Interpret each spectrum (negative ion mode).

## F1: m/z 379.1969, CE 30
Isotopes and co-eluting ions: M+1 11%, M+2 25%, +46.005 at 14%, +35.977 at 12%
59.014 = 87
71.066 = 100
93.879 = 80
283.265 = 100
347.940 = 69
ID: Best ion formula, uncertain: C17H31O9-. This scan alone may not settle the call. Much of the strong signal is not assigned to this ion. Observed at 19.2 min.

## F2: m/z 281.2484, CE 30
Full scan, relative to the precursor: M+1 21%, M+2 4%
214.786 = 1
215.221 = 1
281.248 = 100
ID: Best ion formula, uncertain: C18H33O2-. This scan alone may not settle the call. Observed at 19.2 min.

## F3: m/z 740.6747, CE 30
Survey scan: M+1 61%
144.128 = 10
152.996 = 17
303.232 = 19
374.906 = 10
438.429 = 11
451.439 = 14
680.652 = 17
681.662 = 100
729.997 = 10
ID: Best ion formula, uncertain: C45H90NO6-. This scan alone may not settle the call. Estimated probability 0.73. Observed at 19.2 min.
Annotated peaks: 303.232: C20H31O2-

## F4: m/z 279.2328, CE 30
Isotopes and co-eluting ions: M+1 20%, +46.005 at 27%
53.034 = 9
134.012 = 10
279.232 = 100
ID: Best ion formula, uncertain: C18H31O2-. Another ion of the same compound would help confirm this. Observed at 19.2 min.

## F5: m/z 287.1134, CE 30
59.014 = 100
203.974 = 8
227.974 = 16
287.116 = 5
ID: Best ion formula, uncertain: C13H19O7-. Estimated probability 0.56. The spectrum may be mixed. Observed at 19.2 min.
Annotated peaks: 287.116: precursor; 59.014: C2H3O2-

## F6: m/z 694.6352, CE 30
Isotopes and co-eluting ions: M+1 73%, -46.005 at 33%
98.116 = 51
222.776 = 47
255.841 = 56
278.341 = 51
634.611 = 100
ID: Best ion formula, uncertain: C43H84NO5-. Much of the strong signal is not assigned to this ion. Observed at 19.2 min.

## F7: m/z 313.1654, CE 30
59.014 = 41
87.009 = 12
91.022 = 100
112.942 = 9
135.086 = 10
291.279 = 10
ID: Best ion formula, uncertain: C16H25O6-. This scan alone may not settle the call. Much of the strong signal is not assigned to this ion. The spectrum may be mixed. Observed at 19.2 min.

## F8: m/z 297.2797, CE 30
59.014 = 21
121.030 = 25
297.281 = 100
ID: Composition C19H37O2-; not identified further. The spectrum may be mixed. Observed at 19.2 min.

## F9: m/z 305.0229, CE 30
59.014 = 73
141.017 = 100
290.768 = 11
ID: Likely salt cluster ion: C8H12O8Na3-. This scan alone may not settle the call. Estimated probability 0.95. The spectrum may be mixed. Observed at 19.3 min.

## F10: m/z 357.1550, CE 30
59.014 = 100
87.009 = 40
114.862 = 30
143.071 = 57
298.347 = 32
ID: Best ion formula, uncertain: C17H25O8-. Estimated probability 0.64. The spectrum may be mixed. Observed at 19.3 min.
Annotated peaks: 143.071: C7H11O3-; 87.009: C3H3O3-; 59.014: C2H3O2-

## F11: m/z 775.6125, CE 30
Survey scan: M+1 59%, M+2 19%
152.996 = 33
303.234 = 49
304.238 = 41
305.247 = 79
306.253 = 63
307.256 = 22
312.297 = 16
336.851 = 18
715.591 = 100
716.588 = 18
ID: Precursor loses C2H4O2 to 715.591. Observed at 19.3 min.

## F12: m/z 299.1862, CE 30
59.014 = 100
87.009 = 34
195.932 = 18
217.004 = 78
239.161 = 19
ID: Not annotated. The spectrum may be mixed. Observed at 19.3 min.

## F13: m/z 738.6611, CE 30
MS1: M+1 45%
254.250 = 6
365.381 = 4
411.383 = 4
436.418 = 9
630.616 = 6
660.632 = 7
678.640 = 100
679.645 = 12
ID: Ion C45H88NO6-, likely [M+CH3COO]- of C43H85NO4; structure open. Class: Sphingolipids. Estimated probability 0.98. Observed at 19.3 min.
Annotated peaks: 678.640: C43H84NO4- (C2H4O2 lost); 660.632: C43H82NO3- (C2H6O3 lost); 411.383: C26H51O3-

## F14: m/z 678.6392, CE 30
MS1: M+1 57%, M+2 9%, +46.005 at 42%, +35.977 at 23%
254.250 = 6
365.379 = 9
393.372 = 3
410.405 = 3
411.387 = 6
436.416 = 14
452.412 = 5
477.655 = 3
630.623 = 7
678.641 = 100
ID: Best ion formula, uncertain: C43H84NO4-. Another ion of the same compound would help confirm this. Observed at 19.3 min.

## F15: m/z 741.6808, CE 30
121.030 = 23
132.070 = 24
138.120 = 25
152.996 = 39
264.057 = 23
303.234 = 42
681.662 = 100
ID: Best ion formula, uncertain: C45H90NO6-. The selected precursor is its M+1 isotope peak. The spectrum may be mixed. Observed at 19.3 min.

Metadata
Organism or sample type: Caenorhabditis elegans
Acquired on: Thermo Orbitrap ID-X Tribrid
Method: negative mode lipidomics, C18
Time: day 1 adult
Genotype: wild type
Medium: NGM plates with OP50, 51 mM NaCl
Material: whole worms (day 1 adults)
Run details: sample source: C.Elegans tissue
Study: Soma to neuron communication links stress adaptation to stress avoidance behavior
